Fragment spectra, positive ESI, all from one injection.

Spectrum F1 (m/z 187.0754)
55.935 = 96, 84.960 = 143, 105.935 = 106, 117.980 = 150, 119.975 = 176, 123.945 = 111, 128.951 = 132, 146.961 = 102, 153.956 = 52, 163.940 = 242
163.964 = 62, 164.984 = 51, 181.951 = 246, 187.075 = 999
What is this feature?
Likely inorganic or metal-containing ion. Eluted at 2.3 min.

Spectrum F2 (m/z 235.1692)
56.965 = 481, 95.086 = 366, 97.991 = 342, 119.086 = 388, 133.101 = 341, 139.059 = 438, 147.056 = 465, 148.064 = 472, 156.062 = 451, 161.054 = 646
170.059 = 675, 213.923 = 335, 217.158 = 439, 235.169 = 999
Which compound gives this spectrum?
Ion formula C15H23O2+; adduct and structure open. Eluted at 2.3 min.
Fragment ions: 95.086 = C7H11+; 119.086 = C9H11+; 133.101 = C10H13+; 217.158 = C15H21O+ (loss of H2O); 235.169 = C15H23O2+ precursor

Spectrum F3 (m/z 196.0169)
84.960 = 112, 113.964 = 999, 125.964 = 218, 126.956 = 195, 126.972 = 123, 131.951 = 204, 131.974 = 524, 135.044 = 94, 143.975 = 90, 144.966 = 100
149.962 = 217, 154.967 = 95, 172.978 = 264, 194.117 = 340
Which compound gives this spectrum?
Likely inorganic or metal-containing ion. Eluted at 2.3 min.

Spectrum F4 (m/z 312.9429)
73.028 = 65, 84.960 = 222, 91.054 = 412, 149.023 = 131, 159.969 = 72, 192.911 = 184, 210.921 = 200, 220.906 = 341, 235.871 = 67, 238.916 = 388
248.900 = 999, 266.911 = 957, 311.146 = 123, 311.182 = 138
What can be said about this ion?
Likely inorganic or metal-containing ion. Eluted at 2.2 min.

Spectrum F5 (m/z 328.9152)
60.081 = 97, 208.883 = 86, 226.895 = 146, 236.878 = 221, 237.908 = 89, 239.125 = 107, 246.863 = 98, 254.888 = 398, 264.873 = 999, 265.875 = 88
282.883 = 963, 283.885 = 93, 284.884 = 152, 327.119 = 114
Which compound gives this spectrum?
Likely inorganic or metal-containing ion. Eluted at 2.2 min.

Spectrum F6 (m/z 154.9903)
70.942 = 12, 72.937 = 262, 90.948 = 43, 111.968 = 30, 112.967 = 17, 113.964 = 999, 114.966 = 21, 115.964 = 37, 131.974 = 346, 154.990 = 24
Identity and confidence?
Likely inorganic or metal-containing ion. Eluted at 2.4 min.

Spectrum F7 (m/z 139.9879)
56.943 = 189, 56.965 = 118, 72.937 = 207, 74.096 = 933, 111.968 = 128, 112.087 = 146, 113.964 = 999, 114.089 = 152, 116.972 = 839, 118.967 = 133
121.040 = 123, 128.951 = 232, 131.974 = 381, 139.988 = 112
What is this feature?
Likely inorganic or metal-containing ion. Eluted at 2.3 min.

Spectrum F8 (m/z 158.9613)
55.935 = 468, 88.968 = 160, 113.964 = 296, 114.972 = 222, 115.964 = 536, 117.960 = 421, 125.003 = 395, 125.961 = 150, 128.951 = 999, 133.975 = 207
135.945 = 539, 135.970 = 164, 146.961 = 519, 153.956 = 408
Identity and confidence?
Likely inorganic or metal-containing ion. Eluted at 2.3 min.

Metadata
Listed for the study as a whole: Alternaria sp. CIGOM4, Penicillium echinulatum CONTIG4, Biatriospora sp. CIGOM2, Penicillium sp. CIGOM10
MS platform: Q Exactive Plus
Sample metadata: material: rice culture organic extract
Study: CIGOM SELECTED 15 g 20210726 MASSIVE
Tags: marine fungi, deep-sea sediments, metabolomics
